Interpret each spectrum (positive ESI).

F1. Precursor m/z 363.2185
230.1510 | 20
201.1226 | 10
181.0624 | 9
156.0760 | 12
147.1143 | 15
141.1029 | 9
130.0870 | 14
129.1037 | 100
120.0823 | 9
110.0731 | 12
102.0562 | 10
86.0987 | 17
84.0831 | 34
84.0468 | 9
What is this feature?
Fragments with one fitting formula: 129.1037 C6H13N2O+, 120.0823 C8H10N+, 102.0562 C4H8NO2+. Formula: undetermined. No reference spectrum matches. Retention 162 s.

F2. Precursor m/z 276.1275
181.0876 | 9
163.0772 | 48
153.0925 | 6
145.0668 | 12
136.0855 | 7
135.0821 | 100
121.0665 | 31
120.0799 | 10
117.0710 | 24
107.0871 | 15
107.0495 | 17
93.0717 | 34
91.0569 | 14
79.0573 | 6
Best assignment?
Best ion formula, uncertain: C12H22NO4S+. Retention 167 s.
Peak assignments: 93.0717 C7H9+; 107.0495 C7H7O+; 107.0871 C8H11+; 117.0710 C9H9+; 121.0665 C8H9O+; 135.0821 C9H11O+; 145.0668 C10H9O+; 153.0925 C9H13O2+; 163.0772 C10H11O2+; 181.0876 C10H13O3+ (C2H9NOS lost)

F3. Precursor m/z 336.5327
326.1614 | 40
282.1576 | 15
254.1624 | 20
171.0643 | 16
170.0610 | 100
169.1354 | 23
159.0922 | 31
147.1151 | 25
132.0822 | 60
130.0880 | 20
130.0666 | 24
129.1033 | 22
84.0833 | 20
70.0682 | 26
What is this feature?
Fragments with one fitting formula: 132.0822 C9H10N+, 130.0880 C6H12NO2+, 130.0666 C9H8N+. Formula: undetermined. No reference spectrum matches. Retention 167 s.

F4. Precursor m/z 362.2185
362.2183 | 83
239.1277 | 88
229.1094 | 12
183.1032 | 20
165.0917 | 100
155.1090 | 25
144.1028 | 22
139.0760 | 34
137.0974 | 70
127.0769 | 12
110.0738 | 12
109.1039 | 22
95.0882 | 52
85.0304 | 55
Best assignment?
Tentatively the lipid CAR 10:1;O3 (C17H31NO7, [M+H]+). Retention 154 s.
Peak assignments: 127.0769 C7H11O2+; 137.0974 C9H13O+; 139.0760 C8H11O2+; 144.1028 C7H14NO2+; 165.0917 C10H13O2+; 183.1032 C10H15O3+; 229.1094 C11H17O5+; 362.2183 C17H32NO7+ (precursor)

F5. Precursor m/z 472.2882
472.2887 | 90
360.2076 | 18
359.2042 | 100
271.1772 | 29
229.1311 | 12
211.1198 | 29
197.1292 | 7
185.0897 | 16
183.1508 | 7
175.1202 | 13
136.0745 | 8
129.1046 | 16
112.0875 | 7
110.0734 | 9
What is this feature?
Best ion formula, uncertain: C20H38N7O6+. The call may need more than this one scan. Retention 165 s.
Peak assignments: 112.0875 C5H10N3+; 175.1202 C6H15N4O2+; 183.1508 C10H19N2O+; 197.1292 C10H17N2O2+; 229.1311 C9H17N4O3+; 359.2042 C14H27N6O5+; 472.2887 C20H38N7O6+ (precursor)

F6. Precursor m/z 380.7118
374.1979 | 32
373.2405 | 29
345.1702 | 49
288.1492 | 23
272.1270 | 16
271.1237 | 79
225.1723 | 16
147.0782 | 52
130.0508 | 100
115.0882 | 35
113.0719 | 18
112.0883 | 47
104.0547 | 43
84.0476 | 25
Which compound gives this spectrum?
Fragments with one fitting formula: 130.0508 C5H8NO3+, 115.0882 C5H11N2O+, 113.0719 C5H9N2O+. Formula: undetermined. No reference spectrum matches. Retention 161 s.

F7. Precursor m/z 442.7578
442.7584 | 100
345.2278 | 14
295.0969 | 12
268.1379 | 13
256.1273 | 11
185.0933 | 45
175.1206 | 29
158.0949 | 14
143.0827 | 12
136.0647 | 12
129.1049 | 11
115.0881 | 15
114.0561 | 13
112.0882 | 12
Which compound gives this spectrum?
Fragments with one fitting formula: 115.0881 C5H11N2O+, 114.0561 C5H8NO2+. Formula: undetermined. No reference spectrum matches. Retention 146 s.

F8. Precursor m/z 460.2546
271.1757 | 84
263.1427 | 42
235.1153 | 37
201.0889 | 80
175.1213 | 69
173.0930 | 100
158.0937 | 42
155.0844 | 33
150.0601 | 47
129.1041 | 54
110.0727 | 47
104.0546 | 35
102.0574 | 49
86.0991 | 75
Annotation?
Fragments with one fitting formula: 173.0930 C7H13N2O3+, 129.1041 C6H13N2O+. Formula: undetermined. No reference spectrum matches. Retention 166 s.

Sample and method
Species: Mus musculus
Acquired on: impact
Method: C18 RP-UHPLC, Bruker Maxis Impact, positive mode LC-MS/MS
